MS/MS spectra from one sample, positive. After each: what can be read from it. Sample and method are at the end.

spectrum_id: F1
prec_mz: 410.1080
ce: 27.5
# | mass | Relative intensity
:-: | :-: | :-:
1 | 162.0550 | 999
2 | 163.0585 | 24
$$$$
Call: Likely formula C18H19NO10 ([M+H]+, ion C18H20NO10+). Class: Organooxygen compounds.
Peak formulas, by exact mass: 162.0550 C9H8NO2+

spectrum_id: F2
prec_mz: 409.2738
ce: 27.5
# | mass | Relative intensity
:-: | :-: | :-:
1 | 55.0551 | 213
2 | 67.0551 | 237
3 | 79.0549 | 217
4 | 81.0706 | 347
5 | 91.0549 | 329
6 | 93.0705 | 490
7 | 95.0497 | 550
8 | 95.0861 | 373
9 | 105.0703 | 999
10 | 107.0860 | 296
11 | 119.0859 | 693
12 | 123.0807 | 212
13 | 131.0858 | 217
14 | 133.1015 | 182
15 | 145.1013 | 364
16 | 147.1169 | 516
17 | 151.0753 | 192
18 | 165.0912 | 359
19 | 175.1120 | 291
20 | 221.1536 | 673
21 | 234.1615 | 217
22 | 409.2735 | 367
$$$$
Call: Likely formula C27H36O3 ([M+H]+, ion C27H37O3+).
Peak formulas, by exact mass: 55.0551 C4H7+; 67.0551 C5H7+; 79.0549 C6H7+; 81.0706 C6H9+; 91.0549 C7H7+; 93.0705 C7H9+; 95.0497 C6H7O+; 95.0861 C7H11+; 105.0703 C8H9+; 107.0860 C8H11+; 119.0859 C9H11+; 123.0807 C8H11O+; 131.0858 C10H11+; 133.1015 C10H13+; 145.1013 C11H13+; 147.1169 C11H15+; 151.0753 C9H11O2+; 165.0912 C10H13O2+; 175.1120 C12H15O+; 221.1536 C14H21O2+; 234.1615 C15H22O2+•; 409.2735 C27H37O3+ (precursor)
Ranked candidates for C27H36O3 [M+H]+: 0.23 Apo-10'-violaxanthal, CC(C=CC=O)=CC=CC=C(C)C=CC=C(C)C=CC12OC1(C)CC(O)CC2(C)C; 0.05 CC(C=CC=O)=CC=CC=C(C)C=CC=C(C)C1C=C2C(C)(C)CC(O)CC2(C)O1 (in silico); 0.03 CC(=O)CCCC(C)(C)C(=O)C=CC(C)=CC=CC(C)=CC=CC=C(C)C=CC=O; 0.69 something else

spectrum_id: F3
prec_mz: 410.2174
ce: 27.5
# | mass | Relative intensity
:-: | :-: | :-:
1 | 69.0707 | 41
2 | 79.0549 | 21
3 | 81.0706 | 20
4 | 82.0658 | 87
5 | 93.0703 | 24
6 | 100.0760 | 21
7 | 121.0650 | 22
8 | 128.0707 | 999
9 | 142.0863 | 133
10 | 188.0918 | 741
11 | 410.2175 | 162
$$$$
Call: Formula candidates: C21H32NO7+ (81% of fragment height). Under C21H32NO7+: peaks explained: 188.0918 C8H14NO4+, 69.0707 C5H9+. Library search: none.

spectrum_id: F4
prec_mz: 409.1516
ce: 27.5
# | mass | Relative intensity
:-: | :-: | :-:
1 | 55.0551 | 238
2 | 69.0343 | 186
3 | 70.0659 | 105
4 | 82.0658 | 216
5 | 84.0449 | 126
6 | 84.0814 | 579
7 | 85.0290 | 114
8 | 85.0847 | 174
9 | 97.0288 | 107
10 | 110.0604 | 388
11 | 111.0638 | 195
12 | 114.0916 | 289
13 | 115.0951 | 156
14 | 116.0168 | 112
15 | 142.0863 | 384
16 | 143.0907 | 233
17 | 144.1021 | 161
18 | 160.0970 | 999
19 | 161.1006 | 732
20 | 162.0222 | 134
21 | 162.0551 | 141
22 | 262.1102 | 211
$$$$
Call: Low-mass fragments fit 160.0970 C7H14NO3+, 144.1021 C7H14NO2+, 142.0863 C7H12NO2+, 114.0916 C6H12NO+, 110.0604 C6H8NO+, 97.0288 C5H5O2+, 85.0290 C4H5O2+, 84.0449 C4H6NO+. No confident formula. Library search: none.

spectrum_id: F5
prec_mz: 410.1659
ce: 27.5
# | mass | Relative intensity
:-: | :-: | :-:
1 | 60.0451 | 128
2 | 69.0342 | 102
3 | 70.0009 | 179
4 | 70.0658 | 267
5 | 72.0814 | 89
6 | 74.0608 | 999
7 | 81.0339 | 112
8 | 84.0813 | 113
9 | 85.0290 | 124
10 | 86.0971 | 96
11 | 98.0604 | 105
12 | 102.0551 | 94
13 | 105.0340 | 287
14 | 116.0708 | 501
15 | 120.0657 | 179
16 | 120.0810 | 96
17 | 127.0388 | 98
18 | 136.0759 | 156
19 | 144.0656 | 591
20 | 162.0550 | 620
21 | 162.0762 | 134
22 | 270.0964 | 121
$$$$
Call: Likely formula C16H27NO11 ([M+H]+, ion C16H28NO11+).
Peak formulas, by exact mass: 60.0451 C2H6NO+; 69.0342 C4H5O+; 70.0658 C4H8N+; 72.0814 C4H10N+; 74.0608 C3H8NO+; 81.0339 C5H5O+; 84.0813 C5H10N+; 85.0290 C4H5O2+; 86.0971 C5H12N+; 98.0604 C5H8NO+; 102.0551 C4H8NO2+; 105.0340 C7H5O+; 116.0708 C5H10NO2+; 120.0657 C4H10NO3+; 120.0810 C8H10N+; 127.0388 C6H7O3+; 136.0759 C8H10NO+; 144.0656 C6H10NO3+; 162.0550 C9H8NO2+; 162.0762 C6H12NO4+

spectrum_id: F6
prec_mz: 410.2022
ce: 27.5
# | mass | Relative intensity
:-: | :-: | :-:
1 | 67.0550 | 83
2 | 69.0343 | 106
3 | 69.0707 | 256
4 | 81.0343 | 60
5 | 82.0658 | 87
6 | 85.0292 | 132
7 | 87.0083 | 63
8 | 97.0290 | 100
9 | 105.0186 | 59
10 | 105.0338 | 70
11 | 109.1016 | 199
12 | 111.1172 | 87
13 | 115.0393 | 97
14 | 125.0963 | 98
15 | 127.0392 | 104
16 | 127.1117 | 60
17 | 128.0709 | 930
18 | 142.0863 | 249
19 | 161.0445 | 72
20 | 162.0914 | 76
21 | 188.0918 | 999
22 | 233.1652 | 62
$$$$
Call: Formula candidates: C17H32NO10+ (74% of fragment height). Under C17H32NO10+: assigned ions: 188.0918 C8H14NO4+, 162.0914 C10H12NO+, 161.0445 C6H9O5+, 127.1117 C8H15O+, 127.0392 C6H7O3+, 125.0963 C8H13O+, 115.0393 C5H7O3+, 111.1172 C8H15+, 109.1016 C8H13+, 105.0338 C7H5O+, 105.0186 C3H5O4+, 97.0290 C5H5O2+, 87.0083 C3H3O3+, 85.0292 C4H5O2+, 81.0343 C5H5O+, 69.0707 C5H9+, 69.0343 C4H5O+, 67.0550 C5H7+. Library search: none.

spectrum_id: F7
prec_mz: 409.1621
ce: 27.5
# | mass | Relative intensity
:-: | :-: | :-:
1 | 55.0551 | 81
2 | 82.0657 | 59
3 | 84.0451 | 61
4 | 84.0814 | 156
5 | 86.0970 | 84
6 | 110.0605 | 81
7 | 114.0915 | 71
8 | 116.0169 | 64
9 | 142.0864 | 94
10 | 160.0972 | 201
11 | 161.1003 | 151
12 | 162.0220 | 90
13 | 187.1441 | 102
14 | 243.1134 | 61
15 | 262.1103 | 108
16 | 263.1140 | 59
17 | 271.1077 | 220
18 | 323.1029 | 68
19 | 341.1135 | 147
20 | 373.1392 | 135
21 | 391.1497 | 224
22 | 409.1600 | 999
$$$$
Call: Low-mass fragments fit 160.0972 C7H14NO3+, 142.0864 C7H12NO2+, 114.0915 C6H12NO+, 110.0605 C6H8NO+, 86.0970 C5H12N+, 82.0657 C5H8N+. Often a marker: 86.0970 (leucine or isoleucine immonium); isomers are possible. No confident formula. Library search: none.

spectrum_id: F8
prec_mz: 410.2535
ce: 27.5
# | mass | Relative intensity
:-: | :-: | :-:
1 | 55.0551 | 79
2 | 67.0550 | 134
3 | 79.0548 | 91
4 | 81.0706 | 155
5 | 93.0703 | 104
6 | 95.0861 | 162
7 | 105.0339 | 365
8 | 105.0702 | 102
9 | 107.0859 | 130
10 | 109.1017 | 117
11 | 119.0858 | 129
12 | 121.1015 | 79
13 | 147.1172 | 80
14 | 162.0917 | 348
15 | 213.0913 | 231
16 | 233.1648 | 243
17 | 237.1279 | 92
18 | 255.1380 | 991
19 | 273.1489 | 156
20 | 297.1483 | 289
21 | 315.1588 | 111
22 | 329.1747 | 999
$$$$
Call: Best ion formula, uncertain: C22H36NO6+.
Peak formulas, by exact mass: 55.0551 C4H7+; 67.0550 C5H7+; 79.0548 C6H7+; 81.0706 C6H9+; 93.0703 C7H9+; 95.0861 C7H11+; 105.0339 C7H5O+; 105.0702 C8H9+; 107.0859 C8H11+; 109.1017 C8H13+; 119.0858 C9H11+; 121.1015 C9H13+; 147.1172 C11H15+; 162.0917 C10H12NO+; 213.0913 C14H13O2+; 297.1483 C19H21O3+; 315.1588 C19H23O4+ (loss of C3H13NO2); 329.1747 C20H25O4+ (loss of C2H11NO2)

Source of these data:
Organism listed for the study: Citrus trifoliata
Instrument: Q Exactive
Dataset: Reference metabolome of Citrus trifoliata, several tissues, redundant spectra removed
